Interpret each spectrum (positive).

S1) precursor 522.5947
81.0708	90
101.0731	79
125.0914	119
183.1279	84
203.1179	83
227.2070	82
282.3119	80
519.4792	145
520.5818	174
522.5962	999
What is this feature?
Ion formula probably C36H76N+. This scan alone may not settle the call. tR 675 s.

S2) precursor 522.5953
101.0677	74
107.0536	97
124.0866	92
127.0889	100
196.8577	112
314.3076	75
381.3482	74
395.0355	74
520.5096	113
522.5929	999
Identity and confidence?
Ion formula probably C36H76N+. This scan alone may not settle the call. tR 732 s.

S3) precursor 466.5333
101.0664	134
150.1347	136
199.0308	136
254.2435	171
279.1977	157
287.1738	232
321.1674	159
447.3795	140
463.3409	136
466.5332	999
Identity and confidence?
Ion formula probably C32H68N+. This scan alone may not settle the call. Much of the strong signal is not assigned to this ion. tR 731 s.

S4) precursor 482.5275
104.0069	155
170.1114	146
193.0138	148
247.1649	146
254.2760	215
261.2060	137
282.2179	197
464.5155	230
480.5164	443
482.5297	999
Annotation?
Ion formula probably C32H68NO+. This scan alone may not settle the call. Much of the strong signal is not assigned to this ion. tR 763 s.

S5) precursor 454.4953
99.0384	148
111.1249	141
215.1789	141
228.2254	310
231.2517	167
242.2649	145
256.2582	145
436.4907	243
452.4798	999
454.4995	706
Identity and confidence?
Ion formula probably C30H64NO+. This scan alone may not settle the call. Much of the strong signal is not assigned to this ion. tR 721 s.

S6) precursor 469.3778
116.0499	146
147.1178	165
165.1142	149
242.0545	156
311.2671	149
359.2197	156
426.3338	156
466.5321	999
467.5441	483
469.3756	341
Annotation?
Fragments with one fitting formula: 147.1178 C11H15+, 116.0499 C8H6N+. tR 733 s.

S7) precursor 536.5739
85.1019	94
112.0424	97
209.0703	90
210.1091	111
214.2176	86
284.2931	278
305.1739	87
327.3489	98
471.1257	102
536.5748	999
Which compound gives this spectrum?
Fragments with one fitting formula: 85.1019 C6H13+. tR 738 s.

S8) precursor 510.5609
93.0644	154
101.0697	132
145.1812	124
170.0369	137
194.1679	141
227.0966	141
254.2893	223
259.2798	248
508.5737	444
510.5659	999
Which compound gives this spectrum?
Fragments with one fitting formula: 101.0697 C4H9N2O+. tR 748 s.

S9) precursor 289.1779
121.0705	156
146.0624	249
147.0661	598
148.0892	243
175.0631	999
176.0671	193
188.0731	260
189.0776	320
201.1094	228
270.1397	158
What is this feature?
Unknown. tR 712 s.

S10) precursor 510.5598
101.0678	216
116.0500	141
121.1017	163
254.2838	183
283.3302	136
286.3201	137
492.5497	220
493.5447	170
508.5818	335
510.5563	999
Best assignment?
Ion formula probably C34H72NO+. This scan alone may not settle the call. tR 682 s.

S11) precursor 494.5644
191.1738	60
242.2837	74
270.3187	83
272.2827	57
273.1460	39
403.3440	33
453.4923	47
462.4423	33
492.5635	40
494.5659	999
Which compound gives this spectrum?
Ion formula probably C34H72N+. This scan alone may not settle the call. tR 731 s.

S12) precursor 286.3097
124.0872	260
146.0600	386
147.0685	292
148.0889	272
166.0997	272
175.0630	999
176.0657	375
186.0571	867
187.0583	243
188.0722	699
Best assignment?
Unknown. tR 755 s.

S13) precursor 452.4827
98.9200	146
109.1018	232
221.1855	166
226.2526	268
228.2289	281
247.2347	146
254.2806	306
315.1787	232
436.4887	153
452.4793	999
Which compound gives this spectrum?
Ion formula probably C30H62NO+. This scan alone may not settle the call. Much of the strong signal is not assigned to this ion. tR 722 s.

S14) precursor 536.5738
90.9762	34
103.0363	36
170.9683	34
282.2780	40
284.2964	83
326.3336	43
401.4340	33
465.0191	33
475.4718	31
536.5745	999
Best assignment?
Ion formula probably C36H74NO+. This scan alone may not settle the call. tR 705 s.

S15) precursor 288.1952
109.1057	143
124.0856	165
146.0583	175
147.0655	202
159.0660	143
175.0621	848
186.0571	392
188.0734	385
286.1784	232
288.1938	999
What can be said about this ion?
The ion is C18H26NO2+. tR 731 s.

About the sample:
Species: Pseudomonas aeruginosa
MS platform: maXis
Strain: PACF09
Treatment: bicarbonate
Project: Bicarbonate and Pseudomonas 3D
Tags: 3D Microbial culture
